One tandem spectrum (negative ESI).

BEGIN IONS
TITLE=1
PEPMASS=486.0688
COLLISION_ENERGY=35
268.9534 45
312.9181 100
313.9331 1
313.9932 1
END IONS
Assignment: Reads as inorganic or metal-containing ion. Estimated probability 0.80.
